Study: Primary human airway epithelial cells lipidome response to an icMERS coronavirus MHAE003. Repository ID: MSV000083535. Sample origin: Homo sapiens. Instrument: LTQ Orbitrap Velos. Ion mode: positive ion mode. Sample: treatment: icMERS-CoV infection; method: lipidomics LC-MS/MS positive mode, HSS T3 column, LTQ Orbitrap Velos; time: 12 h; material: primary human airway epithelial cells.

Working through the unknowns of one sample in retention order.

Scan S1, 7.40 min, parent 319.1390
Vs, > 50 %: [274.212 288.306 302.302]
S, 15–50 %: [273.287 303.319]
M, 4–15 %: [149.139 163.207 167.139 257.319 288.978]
Best ion formula, uncertain: C14H23O8+. Another ion of the same compound would help confirm this. Some main peaks are unassigned, so the spectrum may be mixed.

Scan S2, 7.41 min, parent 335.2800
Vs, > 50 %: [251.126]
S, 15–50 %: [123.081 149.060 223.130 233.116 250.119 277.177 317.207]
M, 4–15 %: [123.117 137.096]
Low-mass fragments fit 123.117 C9H15+.

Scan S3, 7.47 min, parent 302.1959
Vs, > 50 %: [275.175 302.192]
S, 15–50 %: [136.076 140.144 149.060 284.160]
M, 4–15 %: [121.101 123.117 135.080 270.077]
Mass differences fit C6H10O5 to 140.144. Low-mass fragments fit 140.144 C9H18N+, 123.117 C9H15+, 121.101 C9H13+.

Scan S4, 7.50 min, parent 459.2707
Vs, > 50 %: [140.144 [C9H18N+]]
S, 15–50 %: [100.112 [C6H14N+]]
M, 4–15 %: [117.945 123.093 [C7H11N2+] 138.017 141.147 204.108 309.210 403.201 459.265 [C22H39N2O8+ (precursor)]]
Best ion formula, uncertain: C22H39N2O8+. Another ion of the same compound would help confirm this.

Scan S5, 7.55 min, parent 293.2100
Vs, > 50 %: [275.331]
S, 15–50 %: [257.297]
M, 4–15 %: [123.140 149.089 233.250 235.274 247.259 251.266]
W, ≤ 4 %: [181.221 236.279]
Composition C18H29O3+; not identified further. This scan alone may not settle the call. Some main peaks are unassigned, so the spectrum may be mixed.

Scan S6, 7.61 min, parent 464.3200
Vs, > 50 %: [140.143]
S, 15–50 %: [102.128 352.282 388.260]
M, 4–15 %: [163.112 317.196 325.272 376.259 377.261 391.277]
Low-mass fragments fit 140.143 C9H18N+, 102.128 C6H16N+.

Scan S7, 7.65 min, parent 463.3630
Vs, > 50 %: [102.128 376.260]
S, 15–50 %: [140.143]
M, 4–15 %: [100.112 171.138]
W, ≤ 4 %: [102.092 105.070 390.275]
Tentative formulas, best first: C26H47N4O3+ (81% of fragment height). The first would be C26H46N4O3 as [M+H]+. Assuming C26H47N4O3+: fragments: 376.260 C21H34N3O3+, 171.138 C10H19O2+, 140.143 C9H18N+, 102.128 C6H16N+, 100.112 C6H14N+.

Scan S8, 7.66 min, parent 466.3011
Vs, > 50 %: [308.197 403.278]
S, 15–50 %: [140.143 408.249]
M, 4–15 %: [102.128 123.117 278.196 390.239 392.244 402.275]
Low-mass fragments fit 140.143 C9H18N+, 123.117 C9H15+, 102.128 C6H16N+.

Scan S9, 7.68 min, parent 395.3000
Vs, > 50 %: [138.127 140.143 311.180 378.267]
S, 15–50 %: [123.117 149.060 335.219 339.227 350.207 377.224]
Low-mass fragments fit 140.143 C9H18N+, 138.127 C9H16N+, 123.117 C9H15+.

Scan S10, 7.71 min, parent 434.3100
Vs, > 50 %: [105.070 [C8H9+] 106.073 376.259 [C21H34N3O3+ (C2H6N2 lost)]]
S, 15–50 %: [121.065 [C8H9O+] 122.068 434.314 [C23H40N5O3+ (precursor)]]
M, 4–15 %: [107.077 136.885 291.178 389.179]
Best ion formula, uncertain: C23H40N5O3+. Another ion of the same compound would help confirm this.

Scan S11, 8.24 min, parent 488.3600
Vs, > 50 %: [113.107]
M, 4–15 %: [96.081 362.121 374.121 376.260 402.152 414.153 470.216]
Low-mass fragments fit 113.107 C6H13N2+, 96.081 C6H10N+.

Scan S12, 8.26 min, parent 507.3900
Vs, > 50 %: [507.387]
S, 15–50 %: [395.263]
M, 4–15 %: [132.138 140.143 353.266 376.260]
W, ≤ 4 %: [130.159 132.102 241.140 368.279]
Low-mass fragments fit 140.143 C9H18N+, 132.138 C7H18NO+, 130.159 C8H20N+. Tentative formulas, best first: C28H51N4O4+ (86% of fragment height).

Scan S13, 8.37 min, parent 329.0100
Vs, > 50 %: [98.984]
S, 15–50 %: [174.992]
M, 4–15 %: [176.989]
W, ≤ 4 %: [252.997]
Tentative formulas, best first: C11H10ClN4O4S+ (95% of fragment height).

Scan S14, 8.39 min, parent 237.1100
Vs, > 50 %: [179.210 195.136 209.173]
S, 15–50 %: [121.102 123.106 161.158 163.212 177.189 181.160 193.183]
Composition C13H17O4+; not identified further. This scan alone may not settle the call. Some main peaks are unassigned, so the spectrum may be mixed.

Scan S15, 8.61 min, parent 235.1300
Vs, > 50 %: [217.122 [C14H17O2+ (H2O lost)] 235.133 [C14H19O3+ (precursor)]]
S, 15–50 %: [149.060 [C9H9O2+ (C5H10O lost)] 179.070 [C10H11O3+ (C4H8 lost)] 189.127 [C13H17O+ (CH2O2 lost)]]
M, 4–15 %: [95.049 [C6H7O+] 113.060 [C6H9O2+] 135.080 [C9H11O+] 151.075 [C9H11O2+ (C5H8O lost)] 189.091 [C12H13O2+ (C2H6O lost)]]
Likely formula C14H18O3 ([M+H]+, ion C14H19O3+).

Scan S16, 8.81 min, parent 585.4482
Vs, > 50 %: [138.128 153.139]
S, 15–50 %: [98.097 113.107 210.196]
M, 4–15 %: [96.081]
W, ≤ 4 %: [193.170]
Low-mass fragments fit 153.139 C9H17N2+, 138.128 C9H16N+, 113.107 C6H13N2+, 98.097 C6H12N+.

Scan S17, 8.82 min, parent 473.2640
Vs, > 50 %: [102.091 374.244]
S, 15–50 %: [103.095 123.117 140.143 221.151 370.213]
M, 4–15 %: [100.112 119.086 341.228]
Low-mass fragments fit 140.143 C9H18N+, 123.117 C9H15+, 119.086 C9H11+, 100.112 C6H14N+.

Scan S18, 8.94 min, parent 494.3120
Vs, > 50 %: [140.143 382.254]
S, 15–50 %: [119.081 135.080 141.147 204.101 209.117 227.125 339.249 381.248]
Low-mass fragments fit 140.143 C9H18N+, 119.081 C4H11N2O2+.

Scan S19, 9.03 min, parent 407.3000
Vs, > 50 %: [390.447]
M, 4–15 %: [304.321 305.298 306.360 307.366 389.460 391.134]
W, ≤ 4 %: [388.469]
Best ion formula, uncertain: C22H39N4O3+. This scan alone may not settle the call. Some main peaks are unassigned, so the spectrum may be mixed.

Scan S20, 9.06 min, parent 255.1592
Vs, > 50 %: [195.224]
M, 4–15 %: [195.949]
Best ion formula, uncertain: C14H23O4+. This scan alone may not settle the call. Some main peaks are unassigned, so the spectrum may be mixed.

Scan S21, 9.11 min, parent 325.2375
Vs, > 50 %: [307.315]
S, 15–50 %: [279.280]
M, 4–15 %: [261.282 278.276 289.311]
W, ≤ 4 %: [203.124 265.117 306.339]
Composition C19H33O4+; not identified further. This scan alone may not settle the call. Some main peaks are unassigned, so the spectrum may be mixed.

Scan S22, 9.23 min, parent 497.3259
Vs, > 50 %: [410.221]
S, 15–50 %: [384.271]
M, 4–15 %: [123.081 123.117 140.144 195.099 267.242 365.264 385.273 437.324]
Low-mass fragments fit 140.144 C9H18N+, 123.117 C9H15+, 123.081 C8H11O+.

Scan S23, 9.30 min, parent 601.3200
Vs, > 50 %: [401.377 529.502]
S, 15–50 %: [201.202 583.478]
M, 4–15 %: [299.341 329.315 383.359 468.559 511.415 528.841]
Best ion formula, uncertain: C30H49O12+. This scan alone may not settle the call. Some main peaks are unassigned, so the spectrum may be mixed.

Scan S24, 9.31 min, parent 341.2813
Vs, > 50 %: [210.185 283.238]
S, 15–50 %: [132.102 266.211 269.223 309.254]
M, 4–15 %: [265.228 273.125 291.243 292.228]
Tentative formulas, best first: C19H37N2O3+ (80% of fragment height). The first would be C19H36N2O3 as [M+H]+. Assuming C19H37N2O3+: main product ions: 309.254 C18H33N2O2+, 292.228 C18H30NO2+, 291.243 C18H31N2O+, 283.238 C16H31N2O2+, 269.223 C15H29N2O2+, 266.211 C16H28NO2+, 265.228 C16H29N2O+, 210.185 C13H24NO+, 132.102 C6H14NO2+.

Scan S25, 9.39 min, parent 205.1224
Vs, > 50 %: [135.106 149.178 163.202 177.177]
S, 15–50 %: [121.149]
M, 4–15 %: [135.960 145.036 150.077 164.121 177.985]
Composition C13H17O2+; not identified further. This scan alone may not settle the call. Some main peaks are unassigned, so the spectrum may be mixed.

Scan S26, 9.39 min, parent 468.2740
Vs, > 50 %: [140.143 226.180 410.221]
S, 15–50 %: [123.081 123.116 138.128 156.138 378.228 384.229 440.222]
Low-mass fragments fit 140.143 C9H18N+, 138.128 C9H16N+, 123.116 C9H15+.

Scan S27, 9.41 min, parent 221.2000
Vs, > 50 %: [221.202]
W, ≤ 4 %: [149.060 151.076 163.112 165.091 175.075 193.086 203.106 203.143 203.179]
Unknown.

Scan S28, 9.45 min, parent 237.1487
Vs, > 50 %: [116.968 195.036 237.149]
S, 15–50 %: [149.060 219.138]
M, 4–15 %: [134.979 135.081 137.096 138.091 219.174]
Likely formula C14H20O3 ([M+H]+, ion C14H21O3+).

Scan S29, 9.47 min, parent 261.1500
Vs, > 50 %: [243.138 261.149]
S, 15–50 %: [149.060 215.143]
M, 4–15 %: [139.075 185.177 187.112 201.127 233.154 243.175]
Reads as calcium adduct ion (CaC13H23N3+).

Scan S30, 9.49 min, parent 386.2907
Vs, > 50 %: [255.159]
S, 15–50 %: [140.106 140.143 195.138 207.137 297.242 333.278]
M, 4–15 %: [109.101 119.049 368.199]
Low-mass fragments fit 140.143 C9H18N+, 109.101 C8H13+. Tentative formulas, best first: C21H40NO5+ (65% of fragment height).
